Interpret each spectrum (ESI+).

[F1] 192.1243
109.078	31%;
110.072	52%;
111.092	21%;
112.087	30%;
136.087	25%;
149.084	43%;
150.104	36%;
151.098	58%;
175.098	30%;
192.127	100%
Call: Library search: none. No formula scored well. Neutral losses: NH3 to 175.098. By mass alone: 136.087 C7H10N3+, 112.087 C5H10N3+, 110.072 C5H8N3+. Possible markers: 110.072 (histidine immonium). Retention time: 9.8 min.

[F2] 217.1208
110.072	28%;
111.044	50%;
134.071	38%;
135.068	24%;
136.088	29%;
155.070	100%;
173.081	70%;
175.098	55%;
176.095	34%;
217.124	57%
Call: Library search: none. No formula scored well. By mass alone: 134.071 C7H8N3+, 111.044 C6H7O2+, 110.072 C5H8N3+. Possible markers: 110.072 (histidine immonium). Retention time: 9.8 min.

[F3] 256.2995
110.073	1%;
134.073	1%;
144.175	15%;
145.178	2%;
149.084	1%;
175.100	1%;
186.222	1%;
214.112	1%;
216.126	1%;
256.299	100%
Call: Composition C17H38N+; not identified further. Likely class: Organonitrogen compounds. A better scan would help confirm this. Retention time: 10.0 min.

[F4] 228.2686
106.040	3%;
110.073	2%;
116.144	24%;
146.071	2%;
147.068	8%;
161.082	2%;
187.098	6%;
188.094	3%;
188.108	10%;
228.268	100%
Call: Composition C15H34N+; not identified further. Retention time: 10.0 min.

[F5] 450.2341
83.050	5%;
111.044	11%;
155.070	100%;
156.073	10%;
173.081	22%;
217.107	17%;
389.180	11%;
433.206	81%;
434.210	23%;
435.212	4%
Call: Likely 1,4,7,14,17,20-hexaoxacyclohexacosane-8,13,21,26-tetrone, O=C1CCCCC(=O)OCCOCCOC(=O)CCCCC(=O)OCCOCCO1 (C20H32O10, [M+NH4]+). Likely class: Carboxylic acids and derivatives. Retention time: 10.1 min.
Ranked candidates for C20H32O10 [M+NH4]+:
  74% 1,4,7,14,17,20-hexaoxacyclohexacosane-8,13,21,26-tetrone, O=C1CCCCC(=O)OCCOCCOC(=O)CCCCC(=O)OCCOCCO1
  26% none of these

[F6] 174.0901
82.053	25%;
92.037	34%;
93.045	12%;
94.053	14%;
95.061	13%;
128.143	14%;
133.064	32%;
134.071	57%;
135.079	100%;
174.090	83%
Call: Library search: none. No formula scored well. By mass alone: 134.071 C7H8N3+. Retention time: 10.1 min.

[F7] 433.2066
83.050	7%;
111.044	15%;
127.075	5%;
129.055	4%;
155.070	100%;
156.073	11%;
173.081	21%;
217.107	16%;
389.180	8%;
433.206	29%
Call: [M+H]+ of C20H32O10; best candidate, uncertain: 1,4,7,14,17,20-hexaoxacyclohexacosane-8,13,21,26-tetrone, O=C1CCCCC(=O)OCCOCCOC(=O)CCCCC(=O)OCCOCCO1. Likely class: Carboxylic acids and derivatives. Retention time: 10.1 min.
Ranked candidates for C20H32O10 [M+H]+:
  67% 1,4,7,14,17,20-hexaoxacyclohexacosane-8,13,21,26-tetrone, O=C1CCCCC(=O)OCCOCCOC(=O)CCCCC(=O)OCCOCCO1
  33% none of these

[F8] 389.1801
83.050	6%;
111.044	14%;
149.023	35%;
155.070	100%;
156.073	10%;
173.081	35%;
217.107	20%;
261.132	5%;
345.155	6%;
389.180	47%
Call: [M+H]+ of C18H28O9; best candidate, uncertain: 1,4,7,14,17-pentaoxacyclotricosane-8,13,18,23-tetrone, O=C1CCCCC(=O)OCCOC(=O)CCCCC(=O)OCCOCCO1. Retention time: 10.4 min.
Ranked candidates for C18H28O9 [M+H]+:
  65% 1,4,7,14,17-pentaoxacyclotricosane-8,13,18,23-tetrone, O=C1CCCCC(=O)OCCOC(=O)CCCCC(=O)OCCOCCO1
  35% none of these

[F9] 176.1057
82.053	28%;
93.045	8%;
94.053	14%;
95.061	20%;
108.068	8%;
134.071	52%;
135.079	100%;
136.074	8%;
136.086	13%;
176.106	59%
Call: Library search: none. No formula scored well. By mass alone: 134.071 C7H8N3+. Retention time: 10.4 min.

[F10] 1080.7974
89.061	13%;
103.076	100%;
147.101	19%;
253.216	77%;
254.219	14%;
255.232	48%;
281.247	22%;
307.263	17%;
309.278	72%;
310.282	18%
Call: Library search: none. No formula scored well. By mass alone: 103.076 C5H11O2+. Retention time: 10.5 min.

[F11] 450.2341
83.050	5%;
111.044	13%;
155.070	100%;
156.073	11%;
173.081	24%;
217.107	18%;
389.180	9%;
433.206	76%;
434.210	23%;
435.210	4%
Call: Likely 1,4,7,14,17,20-hexaoxacyclohexacosane-8,13,21,26-tetrone, O=C1CCCCC(=O)OCCOCCOC(=O)CCCCC(=O)OCCOCCO1 (C20H32O10, [M+NH4]+). Likely class: Carboxylic acids and derivatives. Retention time: 10.6 min.
Ranked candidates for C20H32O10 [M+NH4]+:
  74% 1,4,7,14,17,20-hexaoxacyclohexacosane-8,13,21,26-tetrone, O=C1CCCCC(=O)OCCOCCOC(=O)CCCCC(=O)OCCOCCO1
  26% none of these

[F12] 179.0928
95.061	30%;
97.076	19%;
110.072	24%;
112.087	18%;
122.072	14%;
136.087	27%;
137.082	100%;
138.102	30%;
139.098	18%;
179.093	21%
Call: Likely formula C8H10N4O ([M+H]+, ion C8H11N4O+). Retention time: 10.7 min.

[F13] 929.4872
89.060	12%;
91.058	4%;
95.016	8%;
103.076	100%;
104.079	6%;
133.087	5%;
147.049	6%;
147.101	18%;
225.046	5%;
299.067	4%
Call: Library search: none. No formula scored well. By mass alone: 103.076 C5H11O2+, 89.060 C4H9O2+. Retention time: 10.7 min.

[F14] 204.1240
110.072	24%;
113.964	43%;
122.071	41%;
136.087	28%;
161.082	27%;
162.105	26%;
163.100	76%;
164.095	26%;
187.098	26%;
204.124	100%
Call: Composition C10H14N5+; not identified further. A better scan would help confirm this. Retention time: 10.7 min.

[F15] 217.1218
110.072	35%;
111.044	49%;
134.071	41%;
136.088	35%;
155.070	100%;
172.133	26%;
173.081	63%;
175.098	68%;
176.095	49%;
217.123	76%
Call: Best ion formula, uncertain: C14H17O2+. This spectrum alone may not be enough to confirm it. Some main peaks are unassigned, so the spectrum may be mixed. Retention time: 10.7 min.

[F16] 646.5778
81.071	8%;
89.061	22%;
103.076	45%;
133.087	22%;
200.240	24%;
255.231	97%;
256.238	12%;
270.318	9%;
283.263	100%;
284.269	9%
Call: Likely inorganic or metal-containing ion. A better scan would help confirm this. Retention time: 10.7 min.

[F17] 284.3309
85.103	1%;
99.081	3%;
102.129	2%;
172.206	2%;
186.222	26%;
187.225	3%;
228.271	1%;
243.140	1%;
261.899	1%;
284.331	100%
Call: Best ion formula, uncertain: C19H42N+. A better scan would help confirm this. Retention time: 10.8 min.

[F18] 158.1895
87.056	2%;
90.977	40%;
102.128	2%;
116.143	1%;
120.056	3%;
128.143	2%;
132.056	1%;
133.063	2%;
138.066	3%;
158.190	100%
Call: Best ion formula, uncertain: C10H24N+. This spectrum alone may not be enough to confirm it. Retention time: 10.8 min.

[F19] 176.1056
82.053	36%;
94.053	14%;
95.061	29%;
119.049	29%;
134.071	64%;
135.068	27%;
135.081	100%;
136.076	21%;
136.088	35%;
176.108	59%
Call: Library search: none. No formula scored well. By mass alone: 136.076 C8H10NO+, 135.081 C9H11O+, 134.071 C7H8N3+. Possible markers: 136.076 (tyrosine immonium). Retention time: 10.8 min.

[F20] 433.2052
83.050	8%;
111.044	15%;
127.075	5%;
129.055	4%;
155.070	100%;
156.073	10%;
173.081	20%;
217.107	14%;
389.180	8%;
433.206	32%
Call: [M+H]+ of C20H32O10; best candidate, uncertain: 1,4,7,14,17,20-hexaoxacyclohexacosane-8,13,21,26-tetrone, O=C1CCCCC(=O)OCCOCCOC(=O)CCCCC(=O)OCCOCCO1. Likely class: Carboxylic acids and derivatives. Retention time: 10.8 min.
Ranked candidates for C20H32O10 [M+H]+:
  67% 1,4,7,14,17,20-hexaoxacyclohexacosane-8,13,21,26-tetrone, O=C1CCCCC(=O)OCCOCCOC(=O)CCCCC(=O)OCCOCCO1
  33% none of these

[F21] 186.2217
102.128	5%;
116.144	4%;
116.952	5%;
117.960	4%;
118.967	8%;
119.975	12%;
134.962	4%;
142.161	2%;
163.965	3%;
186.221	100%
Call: Best ion formula, uncertain: C12H28N+. Possibly formed in the source. Retention time: 10.8 min.

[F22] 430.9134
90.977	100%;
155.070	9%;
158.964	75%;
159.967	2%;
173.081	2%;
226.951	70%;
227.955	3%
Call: Likely salt cluster ion: C6H6O12Na7+. Retention time: 10.8 min.

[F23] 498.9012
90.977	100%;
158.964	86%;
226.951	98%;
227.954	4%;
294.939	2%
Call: Likely salt cluster ion: C7H3O10F6Na6+. Retention time: 10.8 min.

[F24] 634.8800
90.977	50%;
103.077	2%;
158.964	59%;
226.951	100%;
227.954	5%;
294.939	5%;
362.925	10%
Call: Likely inorganic or metal-containing ion. Retention time: 10.8 min.

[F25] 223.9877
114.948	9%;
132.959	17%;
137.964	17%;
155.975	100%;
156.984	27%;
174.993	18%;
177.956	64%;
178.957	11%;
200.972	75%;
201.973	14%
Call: Likely inorganic or metal-containing ion. Retention time: 10.9 min.

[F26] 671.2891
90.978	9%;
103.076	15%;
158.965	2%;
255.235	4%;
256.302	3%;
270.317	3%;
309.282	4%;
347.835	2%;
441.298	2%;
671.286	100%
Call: Best ion formula, uncertain: C30H48NaO15+. This ion alone may not settle the call. Retention time: 10.9 min.

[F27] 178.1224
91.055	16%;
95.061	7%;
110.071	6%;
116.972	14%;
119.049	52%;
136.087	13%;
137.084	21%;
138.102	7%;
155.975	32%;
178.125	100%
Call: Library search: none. No formula scored well. Neutral losses: C3H9N to 119.049. By mass alone: 138.102 C7H12N3+, 136.087 C7H10N3+, 91.055 C7H7+. Possible markers: 91.055 (benzyl or tropylium). Retention time: 10.9 min.

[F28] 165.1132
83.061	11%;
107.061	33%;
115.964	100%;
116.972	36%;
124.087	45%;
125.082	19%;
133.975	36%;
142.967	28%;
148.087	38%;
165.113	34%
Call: Best ion formula, uncertain: C8H13N4+. Some main peaks are unassigned, so the spectrum may be mixed. Retention time: 10.9 min.

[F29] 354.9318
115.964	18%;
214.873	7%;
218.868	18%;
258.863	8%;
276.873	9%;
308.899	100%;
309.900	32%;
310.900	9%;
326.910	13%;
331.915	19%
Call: Likely inorganic or metal-containing ion. Retention time: 10.9 min.

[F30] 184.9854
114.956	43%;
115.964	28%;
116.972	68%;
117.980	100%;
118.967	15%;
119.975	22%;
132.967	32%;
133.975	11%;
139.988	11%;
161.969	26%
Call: Likely inorganic or metal-containing ion. Retention time: 10.9 min.

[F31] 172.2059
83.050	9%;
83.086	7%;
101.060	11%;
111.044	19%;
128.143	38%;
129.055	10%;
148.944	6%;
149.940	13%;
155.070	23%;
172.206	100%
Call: Likely formula C11H25N ([M+H]+, ion C11H26N+). Retention time: 10.9 min.

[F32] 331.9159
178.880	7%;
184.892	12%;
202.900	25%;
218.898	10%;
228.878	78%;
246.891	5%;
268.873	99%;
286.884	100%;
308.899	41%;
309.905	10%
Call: Likely inorganic or metal-containing ion. Retention time: 10.9 min.

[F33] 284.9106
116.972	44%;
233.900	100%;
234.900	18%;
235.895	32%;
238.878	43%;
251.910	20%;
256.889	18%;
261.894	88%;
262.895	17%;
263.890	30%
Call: Likely inorganic or metal-containing ion. Retention time: 10.9 min.

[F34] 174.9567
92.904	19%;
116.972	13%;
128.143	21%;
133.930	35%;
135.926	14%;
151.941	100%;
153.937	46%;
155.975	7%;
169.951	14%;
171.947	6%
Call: Likely inorganic or metal-containing ion. Retention time: 10.9 min.

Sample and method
Organism or sample type: Homo sapiens
Mass spectrometer: Q Exactive
Preparation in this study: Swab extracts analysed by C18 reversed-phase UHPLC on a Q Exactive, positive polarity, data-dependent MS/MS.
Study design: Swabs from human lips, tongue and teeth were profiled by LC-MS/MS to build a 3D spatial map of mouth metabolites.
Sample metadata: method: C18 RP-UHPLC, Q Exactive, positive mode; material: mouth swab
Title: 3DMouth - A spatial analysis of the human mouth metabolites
